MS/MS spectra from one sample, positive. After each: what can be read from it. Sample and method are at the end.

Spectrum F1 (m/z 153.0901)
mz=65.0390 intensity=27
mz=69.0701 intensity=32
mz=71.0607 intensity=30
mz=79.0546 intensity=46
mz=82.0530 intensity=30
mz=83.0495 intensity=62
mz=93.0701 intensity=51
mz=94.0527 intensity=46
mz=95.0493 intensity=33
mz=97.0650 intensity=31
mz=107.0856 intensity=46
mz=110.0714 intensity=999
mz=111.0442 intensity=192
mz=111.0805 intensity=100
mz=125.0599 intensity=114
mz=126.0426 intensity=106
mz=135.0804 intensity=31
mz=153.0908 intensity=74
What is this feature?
C9H13O2+; most likely C9H12O2 as [M+H]+. No structure assigned. Eluted at 5 s.

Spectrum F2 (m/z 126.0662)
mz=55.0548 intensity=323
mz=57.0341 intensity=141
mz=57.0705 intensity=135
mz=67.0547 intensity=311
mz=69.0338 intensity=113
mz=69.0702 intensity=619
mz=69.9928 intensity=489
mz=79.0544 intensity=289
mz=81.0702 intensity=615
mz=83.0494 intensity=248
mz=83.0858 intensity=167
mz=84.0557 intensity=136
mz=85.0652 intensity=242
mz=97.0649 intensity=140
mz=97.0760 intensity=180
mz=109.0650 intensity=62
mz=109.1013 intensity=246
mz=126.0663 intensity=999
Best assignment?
The ion is C5H8N3O+. This scan alone may not settle the call. Eluted at 9 s.

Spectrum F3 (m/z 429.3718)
mz=57.0704 intensity=66 assignment=C4H9+
mz=69.0702 intensity=74 assignment=C5H9+
mz=81.0701 intensity=227 assignment=C6H9+
mz=95.0857 intensity=296 assignment=C7H11+
mz=97.1013 intensity=78 assignment=C7H13+
mz=107.0854 intensity=58 assignment=C8H11+
mz=109.1013 intensity=194 assignment=C8H13+
mz=121.1015 intensity=60
mz=123.1169 intensity=62 assignment=C9H15+
mz=133.1009 intensity=44
mz=168.0440 intensity=45
mz=175.1124 intensity=82 assignment=C12H15O+
mz=184.1750 intensity=48
mz=225.1651 intensity=68 assignment=C17H21+
mz=229.1600 intensity=48 assignment=C16H21O+
mz=407.7736 intensity=50
mz=411.3635 intensity=245 assignment=C29H47O+ (H2O lost)
mz=429.3739 intensity=999 assignment=C29H49O2+ (precursor)
Which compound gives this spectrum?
The ion is C29H49O2+. This scan alone may not settle the call. Eluted at 14 s.

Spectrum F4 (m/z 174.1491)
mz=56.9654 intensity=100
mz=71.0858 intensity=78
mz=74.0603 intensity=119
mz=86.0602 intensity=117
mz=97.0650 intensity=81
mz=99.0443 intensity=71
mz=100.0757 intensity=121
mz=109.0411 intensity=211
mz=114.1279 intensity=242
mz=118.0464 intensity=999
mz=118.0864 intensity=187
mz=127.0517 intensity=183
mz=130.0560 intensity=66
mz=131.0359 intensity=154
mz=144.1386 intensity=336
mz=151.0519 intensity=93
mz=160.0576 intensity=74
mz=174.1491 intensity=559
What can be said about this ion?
Tentative composition C9H20NO2+. Eluted at 52 s.

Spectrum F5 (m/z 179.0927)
mz=55.0185 intensity=27
mz=81.0702 intensity=72 assignment=C6H9+ (C2H2N4O lost)
mz=88.0218 intensity=31
mz=91.0543 intensity=29
mz=95.0606 intensity=279 assignment=C5H7N2+ (C3H4N2O lost)
mz=95.0856 intensity=81
mz=105.0702 intensity=40
mz=109.1013 intensity=78
mz=110.0713 intensity=24
mz=119.0490 intensity=133
mz=119.0857 intensity=37
mz=120.0562 intensity=27
mz=133.1013 intensity=42
mz=137.0822 intensity=999 assignment=C6H9N4+ (C2H2O lost)
mz=147.0443 intensity=290
mz=151.0757 intensity=24
mz=161.0604 intensity=168
mz=179.0947 intensity=149 assignment=C8H11N4O+ (precursor)
What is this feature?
C8H11N4O+; most likely C8H10N4O as [M+H]+. No structure assigned. This scan alone may not settle the call. Eluted at 12 s.

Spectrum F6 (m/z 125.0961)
mz=55.0185 intensity=88 assignment=C3H3O+ (C5H10 lost)
mz=55.0548 intensity=404 assignment=C4H7+ (C4H6O lost)
mz=56.9654 intensity=126
mz=69.0339 intensity=267 assignment=C4H5O+ (C4H8 lost)
mz=69.0703 intensity=79 assignment=C5H9+ (C3H4O lost)
mz=79.0546 intensity=233 assignment=C6H7+ (C2H6O lost)
mz=81.0701 intensity=178 assignment=C6H9+ (C2H4O lost)
mz=83.0494 intensity=496 assignment=C5H7O+ (C3H6 lost)
mz=83.0858 intensity=109 assignment=C6H11+ (C2H2O lost)
mz=84.9599 intensity=999
mz=91.0544 intensity=87 assignment=C7H7+ (CH6O lost)
mz=95.0493 intensity=52 assignment=C6H7O+ (C2H6 lost)
mz=97.0650 intensity=196 assignment=C6H9O+ (C2H4 lost)
mz=97.1014 intensity=48 assignment=C7H13+ (CO lost)
mz=102.9704 intensity=183
mz=105.0701 intensity=83
mz=107.0857 intensity=787 assignment=C8H11+ (H2O lost)
mz=125.0962 intensity=697
What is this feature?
Tentative composition C8H13O+. Possibly formed in the source. Eluted at 61 s.

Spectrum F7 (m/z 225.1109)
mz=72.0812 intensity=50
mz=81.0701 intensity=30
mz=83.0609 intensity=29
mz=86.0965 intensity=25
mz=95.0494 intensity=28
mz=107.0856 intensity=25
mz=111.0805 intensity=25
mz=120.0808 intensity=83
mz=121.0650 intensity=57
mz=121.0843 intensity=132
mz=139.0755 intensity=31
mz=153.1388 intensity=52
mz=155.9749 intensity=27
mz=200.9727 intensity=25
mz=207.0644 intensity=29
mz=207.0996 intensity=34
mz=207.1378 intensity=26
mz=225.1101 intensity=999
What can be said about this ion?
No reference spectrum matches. Formula: undetermined. Neutral losses: H2O to 207.0996. Small ions: 121.0650 C8H9O+, 120.0808 C8H10N+, 107.0856 C8H11+, 95.0494 C6H7O+, 86.0965 C5H12N+, 83.0609 C4H7N2+, 81.0701 C6H9+, 72.0812 C4H10N+. Often a marker: 120.0808 (phenylalanine immonium), 86.0965 (leucine or isoleucine immonium); isomers are possible. Eluted at 38 s.

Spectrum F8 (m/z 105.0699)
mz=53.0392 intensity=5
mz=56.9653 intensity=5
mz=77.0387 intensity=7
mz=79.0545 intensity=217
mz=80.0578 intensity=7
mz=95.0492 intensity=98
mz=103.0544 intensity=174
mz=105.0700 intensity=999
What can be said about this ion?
The ion is C8H9+. Eluted at 60 s.

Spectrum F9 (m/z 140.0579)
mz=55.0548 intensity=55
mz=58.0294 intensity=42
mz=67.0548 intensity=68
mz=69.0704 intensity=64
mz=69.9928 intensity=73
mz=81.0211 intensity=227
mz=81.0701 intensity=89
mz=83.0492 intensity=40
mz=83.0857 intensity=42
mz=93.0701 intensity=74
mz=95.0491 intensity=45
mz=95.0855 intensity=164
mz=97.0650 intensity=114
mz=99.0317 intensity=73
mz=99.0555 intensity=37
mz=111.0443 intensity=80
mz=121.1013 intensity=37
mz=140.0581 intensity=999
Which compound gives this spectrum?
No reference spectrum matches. Formula: undetermined. Small ions: 111.0443 C6H7O2+, 99.0555 C4H7N2O+, 67.0548 C5H7+. Eluted at 24 s.

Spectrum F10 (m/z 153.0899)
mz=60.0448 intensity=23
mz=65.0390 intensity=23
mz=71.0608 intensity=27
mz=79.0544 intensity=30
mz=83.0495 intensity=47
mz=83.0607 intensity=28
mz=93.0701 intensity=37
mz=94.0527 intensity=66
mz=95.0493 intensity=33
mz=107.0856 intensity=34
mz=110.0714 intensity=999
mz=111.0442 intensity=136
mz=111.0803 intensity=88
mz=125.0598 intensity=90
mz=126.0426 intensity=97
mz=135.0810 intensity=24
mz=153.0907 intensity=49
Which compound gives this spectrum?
C9H13O2+; most likely C9H12O2 as [M+H]+. No structure assigned. Eluted at 26 s.

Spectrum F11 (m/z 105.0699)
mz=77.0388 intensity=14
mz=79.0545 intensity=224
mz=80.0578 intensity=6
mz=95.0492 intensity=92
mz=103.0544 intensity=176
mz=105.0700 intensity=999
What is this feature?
The ion is C8H9+. Possibly formed in the source. Eluted at 49 s.

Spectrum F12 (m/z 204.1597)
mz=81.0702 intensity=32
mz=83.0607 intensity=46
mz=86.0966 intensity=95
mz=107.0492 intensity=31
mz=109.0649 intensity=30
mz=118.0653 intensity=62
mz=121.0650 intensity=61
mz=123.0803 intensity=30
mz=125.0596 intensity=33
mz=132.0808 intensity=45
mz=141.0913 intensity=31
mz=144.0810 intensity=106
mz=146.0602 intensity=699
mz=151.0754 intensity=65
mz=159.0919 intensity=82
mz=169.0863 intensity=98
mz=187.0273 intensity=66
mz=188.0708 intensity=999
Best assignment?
Tentative composition C10H22NO3+. This scan alone may not settle the call. Much of the strong signal is not assigned to this ion. Eluted at 62 s.

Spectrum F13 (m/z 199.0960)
mz=74.0968 intensity=552
mz=93.0701 intensity=359 assignment=C7H9+
mz=95.0493 intensity=999 assignment=C6H7O+
mz=99.0442 intensity=503 assignment=C5H7O2+
mz=109.0648 intensity=250 assignment=C7H9O+ (C3H6O3 lost)
mz=111.0806 intensity=282 assignment=C7H11O+ (C3H4O3 lost)
mz=121.0649 intensity=256 assignment=C8H9O+ (C2H6O3 lost)
mz=123.0442 intensity=750 assignment=C7H7O2+ (C3H8O2 lost)
mz=128.9508 intensity=259
mz=135.0806 intensity=502 assignment=C9H11O+ (CH2O2 + H2O lost)
mz=139.0755 intensity=929 assignment=C8H11O2+ (C2H4O2 lost)
mz=140.0469 intensity=850 assignment=C7H8O3+•
mz=141.0549 intensity=271 assignment=C7H9O3+ (C3H6O lost)
mz=149.0237 intensity=331
mz=153.0913 intensity=419 assignment=C9H13O2+ (CH2O2 lost)
mz=163.0756 intensity=446 assignment=C10H11O2+ (2 H2O lost)
mz=181.0861 intensity=499 assignment=C10H13O3+ (H2O lost)
mz=199.0951 intensity=334 assignment=C10H15O4+ (precursor)
Which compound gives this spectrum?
C10H15O4+; most likely C10H14O4 as [M+H]+. No structure assigned. This scan alone may not settle the call. Eluted at 51 s.

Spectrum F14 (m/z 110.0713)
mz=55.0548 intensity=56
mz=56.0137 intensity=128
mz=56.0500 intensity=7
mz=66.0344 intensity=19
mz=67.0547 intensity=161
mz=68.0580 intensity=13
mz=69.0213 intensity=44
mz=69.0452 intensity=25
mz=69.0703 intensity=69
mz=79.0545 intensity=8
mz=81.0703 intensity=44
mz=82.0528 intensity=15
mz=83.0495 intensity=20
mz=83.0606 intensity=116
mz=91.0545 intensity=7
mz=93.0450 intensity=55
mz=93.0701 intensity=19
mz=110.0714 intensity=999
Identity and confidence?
C5H8N3+; most likely C5H7N3 as [M+H]+. No structure assigned. Eluted at 10 s.

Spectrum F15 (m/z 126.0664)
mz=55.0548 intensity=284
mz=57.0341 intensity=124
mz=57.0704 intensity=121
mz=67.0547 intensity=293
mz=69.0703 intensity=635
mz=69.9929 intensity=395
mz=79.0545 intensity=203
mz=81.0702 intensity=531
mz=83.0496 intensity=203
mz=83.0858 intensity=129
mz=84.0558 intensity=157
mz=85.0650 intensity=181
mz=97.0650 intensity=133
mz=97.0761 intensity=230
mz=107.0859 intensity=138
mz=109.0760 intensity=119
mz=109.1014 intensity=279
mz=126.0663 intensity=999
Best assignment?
The ion is C5H8N3O+. This scan alone may not settle the call. Much of the strong signal is not assigned to this ion. Eluted at 19 s.

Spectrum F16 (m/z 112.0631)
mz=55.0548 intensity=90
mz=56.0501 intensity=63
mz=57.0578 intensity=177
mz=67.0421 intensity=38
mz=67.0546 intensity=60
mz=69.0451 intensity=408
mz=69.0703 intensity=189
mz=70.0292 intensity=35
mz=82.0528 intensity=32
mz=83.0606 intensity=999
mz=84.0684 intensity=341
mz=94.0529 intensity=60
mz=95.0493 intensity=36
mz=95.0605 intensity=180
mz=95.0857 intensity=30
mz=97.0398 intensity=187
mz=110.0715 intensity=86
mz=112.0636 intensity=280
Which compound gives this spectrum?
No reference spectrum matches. Formula: undetermined. Neutral losses: CO to 84.0684. Small ions: 97.0398 C4H5N2O+, 95.0605 C5H7N2+, 83.0606 C4H7N2+, 69.0451 C3H5N2+, 67.0546 C5H7+, 56.0501 C3H6N+, 55.0548 C4H7+. Eluted at 20 s.

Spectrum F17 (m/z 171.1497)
mz=55.0549 intensity=189 assignment=C4H7+
mz=69.0703 intensity=217 assignment=C5H9+
mz=72.0447 intensity=588 assignment=C3H6NO+ (C6H13N lost)
mz=83.0492 intensity=55 assignment=C5H7O+ (C4H12N2 lost)
mz=83.0857 intensity=259 assignment=C6H11+ (C3H8N2O lost)
mz=89.0711 intensity=902 assignment=C3H9N2O+ (C6H10 lost)
mz=93.0700 intensity=59 assignment=C7H9+ (C2H10N2O lost)
mz=95.0857 intensity=58 assignment=C7H11+ (C2H8N2O lost)
mz=97.0649 intensity=68 assignment=C6H9O+ (C3H10N2 lost)
mz=97.1013 intensity=140 assignment=C7H13+ (C2H6N2O lost)
mz=107.0855 intensity=84 assignment=C8H11+ (CH8N2O lost)
mz=109.1014 intensity=34
mz=111.0441 intensity=110
mz=125.0962 intensity=61
mz=135.1171 intensity=47
mz=139.0390 intensity=162
mz=153.0909 intensity=60
mz=171.1495 intensity=999 assignment=C9H19N2O+ (precursor)
Annotation?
[M+H]+ of C9H18N2O; best candidate, uncertain: 3-Cyclohexyl-1,1-dimethylurea, CN(C)C(=O)NC1CCCCC1. Eluted at 14 s.
Chance of each structure for C9H18N2O [M+H]+: 3-Cyclohexyl-1,1-dimethylurea, CN(C)C(=O)NC1CCCCC1 (59%); none of these (41%)

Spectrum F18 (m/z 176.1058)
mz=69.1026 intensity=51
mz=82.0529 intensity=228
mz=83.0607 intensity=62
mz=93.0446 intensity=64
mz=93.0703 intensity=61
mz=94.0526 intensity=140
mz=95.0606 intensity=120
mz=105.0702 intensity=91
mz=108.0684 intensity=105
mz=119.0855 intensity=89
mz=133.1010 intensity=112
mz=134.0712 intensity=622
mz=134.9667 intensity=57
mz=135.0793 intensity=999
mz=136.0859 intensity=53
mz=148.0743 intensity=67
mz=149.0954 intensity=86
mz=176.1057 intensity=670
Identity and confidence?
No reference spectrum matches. Formula: undetermined. Small ions: 134.0712 C7H8N3+, 119.0855 C9H11+, 105.0702 C8H9+, 93.0703 C7H9+. Eluted at 17 s.

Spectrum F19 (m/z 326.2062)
mz=70.0655 intensity=844 assignment=C4H8N+
mz=72.0812 intensity=70 assignment=C4H10N+
mz=86.0966 intensity=183 assignment=C5H12N+
mz=88.1122 intensity=66 assignment=C5H14N+
mz=98.0602 intensity=70 assignment=C5H8NO+
mz=105.0700 intensity=77 assignment=C8H9+
mz=106.0733 intensity=45
mz=116.0708 intensity=204 assignment=C5H10NO2+
mz=122.0965 intensity=127 assignment=C8H12N+
mz=123.0996 intensity=37
mz=126.0550 intensity=42 assignment=C6H8NO2+
mz=132.0444 intensity=31
mz=140.0684 intensity=43
mz=183.1495 intensity=308 assignment=C10H19N2O+
mz=211.1444 intensity=357 assignment=C11H19N2O2+
mz=213.1236 intensity=999 assignment=C10H17N2O3+
mz=214.1272 intensity=42
mz=326.2072 intensity=114 assignment=C16H28N3O4+ (precursor)
Annotation?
Tentatively Ile-Pro-Pro, CCC(C)C(N)C(=O)N1CCCC1C(=O)N1CCCC1C(=O)O or a related isomer (C16H27N3O4, [M+H]+). Likely class: Polypeptides. Eluted at 53 s.
Chance of each structure for C16H27N3O4 [M+H]+: Ile-Pro-Pro, CCC(C)C(N)C(=O)N1CCCC1C(=O)N1CCCC1C(=O)O (56%); Leu-Pro-Pro, CC(C)CC(N)C(=O)N1CCCC1C(=O)N1CCCC1C(=O)O (13%); none of these (31%)

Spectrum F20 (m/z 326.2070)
mz=70.0655 intensity=841 assignment=C4H8N+
mz=86.0966 intensity=204 assignment=C5H12N+
mz=98.0601 intensity=63 assignment=C5H8NO+
mz=116.0706 intensity=196 assignment=C5H10NO2+
mz=121.0648 intensity=23
mz=126.0550 intensity=43 assignment=C6H8NO2+
mz=127.1116 intensity=31
mz=140.0683 intensity=31
mz=183.1492 intensity=285 assignment=C10H19N2O+
mz=211.1442 intensity=324 assignment=C11H19N2O2+
mz=212.1472 intensity=22
mz=213.1235 intensity=999 assignment=C10H17N2O3+
mz=214.1271 intensity=50
mz=326.2074 intensity=114 assignment=C16H28N3O4+ (precursor)
What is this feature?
Tentatively Ile-Pro-Pro, CCC(C)C(N)C(=O)N1CCCC1C(=O)N1CCCC1C(=O)O or a related isomer (C16H27N3O4, [M+H]+). Likely class: Polypeptides. Eluted at 37 s.
Chance of each structure for C16H27N3O4 [M+H]+: Ile-Pro-Pro, CCC(C)C(N)C(=O)N1CCCC1C(=O)N1CCCC1C(=O)O (57%); Leu-Pro-Pro, CC(C)CC(N)C(=O)N1CCCC1C(=O)N1CCCC1C(=O)O (13%); none of these (30%)

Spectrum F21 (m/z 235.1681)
mz=54.0055 intensity=34
mz=57.0704 intensity=190 assignment=C4H9+
mz=81.0701 intensity=69 assignment=C6H9+
mz=88.0216 intensity=86
mz=91.8868 intensity=48
mz=95.0854 intensity=78 assignment=C7H11+
mz=179.1066 intensity=211 assignment=C11H15O2+ (C4H8 lost)
mz=217.1950 intensity=44
mz=235.1693 intensity=999 assignment=C15H23O2+ (precursor)
Best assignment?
Likely 3,5-Ditert-butyl-4-hydroxybenzaldehyde, CC(C)(C)c1cc(C=O)cc(C(C)(C)C)c1O or a close isomer (C15H22O2, [M+H]+). Eluted at 31 s.
Chance of each structure for C15H22O2 [M+H]+: 3,5-Ditert-butyl-4-hydroxybenzaldehyde, CC(C)(C)c1cc(C=O)cc(C(C)(C)C)c1O (49%); 3,5-Di-tert-butylsalicylaldehyde, CC(C)(C)c1cc(C=O)c(O)c(C(C)(C)C)c1 (9%); none of these (42%)

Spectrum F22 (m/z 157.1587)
mz=55.0548 intensity=761 assignment=C4H7+
mz=57.0342 intensity=51 assignment=C3H5O+
mz=57.0705 intensity=174 assignment=C4H9+
mz=69.0703 intensity=999 assignment=C5H9+ (C5H12O lost)
mz=71.0496 intensity=74 assignment=C4H7O+ (C6H14 lost)
mz=79.0544 intensity=64
mz=81.0701 intensity=160 assignment=C6H9+ (C4H12O lost)
mz=83.0493 intensity=207
mz=83.0857 intensity=946 assignment=C6H11+ (C4H10O lost)
mz=93.0700 intensity=302
mz=95.0495 intensity=55
mz=95.0854 intensity=169 assignment=C7H11+ (C3H10O lost)
mz=97.0650 intensity=394
mz=97.1013 intensity=522 assignment=C7H13+ (C3H8O lost)
mz=111.0804 intensity=150
mz=121.1012 intensity=196
mz=139.0755 intensity=197
mz=139.1119 intensity=209
Identity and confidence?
C10H21O+; most likely C10H20O as [M+H]+. No structure assigned. Eluted at 7 s.

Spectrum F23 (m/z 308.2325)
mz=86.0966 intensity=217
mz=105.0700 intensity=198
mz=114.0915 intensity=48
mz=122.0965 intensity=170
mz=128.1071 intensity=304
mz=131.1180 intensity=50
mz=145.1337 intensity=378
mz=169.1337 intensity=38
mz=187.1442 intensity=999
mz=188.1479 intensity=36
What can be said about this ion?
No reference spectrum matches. Candidate ion formulas, none certain: C17H30N3O2+ 0.65. Assuming C17H30N3O2+: peaks explained: 187.1442 C9H19N2O2+, 145.1337 C7H17N2O+, 131.1180 C6H15N2O+, 128.1071 C7H14NO+, 122.0965 C8H12N+, 114.0915 C6H12NO+, 105.0700 C8H9+, 86.0966 C5H12N+. Eluted at 40 s.

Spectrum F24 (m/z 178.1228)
mz=56.9654 intensity=24
mz=58.0657 intensity=200 assignment=C3H8N+
mz=59.0733 intensity=18
mz=91.0544 intensity=116 assignment=C7H7+ (C4H9NO lost)
mz=97.0649 intensity=47 assignment=C6H9O+ (C5H7N lost)
mz=104.0530 intensity=30
mz=105.0699 intensity=18
mz=109.0413 intensity=17
mz=118.0465 intensity=107
mz=119.0493 intensity=476 assignment=C8H7O+ (C3H9N lost)
mz=127.0515 intensity=27
mz=130.0499 intensity=17
mz=141.0910 intensity=24
mz=147.0440 intensity=27
mz=160.0760 intensity=27
mz=160.1335 intensity=25
mz=161.0607 intensity=23
mz=178.1228 intensity=999 assignment=C11H16NO+ (precursor)
Annotation?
C11H16NO+; most likely C11H15NO as [M+H]+. No structure assigned. This scan alone may not settle the call. Eluted at 52 s.

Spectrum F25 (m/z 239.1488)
mz=72.0812 intensity=36
mz=81.0702 intensity=21
mz=84.9600 intensity=23
mz=89.0599 intensity=999 assignment=C4H9O2+ from *CCOCCO
mz=105.0700 intensity=75 assignment=C8H9+
mz=107.0493 intensity=20
mz=107.0706 intensity=31
mz=133.0861 intensity=380
mz=151.0217 intensity=24
mz=151.0966 intensity=31
mz=177.1124 intensity=37
mz=195.1226 intensity=21
mz=216.0544 intensity=48
mz=220.1335 intensity=20
mz=239.1483 intensity=82 assignment=C10H23O6+ (precursor)
What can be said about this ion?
[M+H]+ of C10H22O6, probably pentaethylene glycol, OCCOCCOCCOCCOCCO. Likely class: Organooxygen compounds. Eluted at 63 s.
Chance of each structure for C10H22O6 [M+H]+: pentaethylene glycol, OCCOCCOCCOCCOCCO (82%); none of these (18%)

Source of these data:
Species: Homo sapiens
Instrument: Q Exactive
Study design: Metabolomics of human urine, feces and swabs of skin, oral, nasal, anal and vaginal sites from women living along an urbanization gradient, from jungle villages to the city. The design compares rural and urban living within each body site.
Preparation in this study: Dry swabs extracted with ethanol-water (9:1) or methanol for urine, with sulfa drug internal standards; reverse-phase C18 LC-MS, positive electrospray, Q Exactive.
Material: vagina
Extract: ethanol-water (9:1)
Clinical group: healthy
Method: C18 positive ESI, Q Exactive
Study: Amerindians UrbanizationGradient
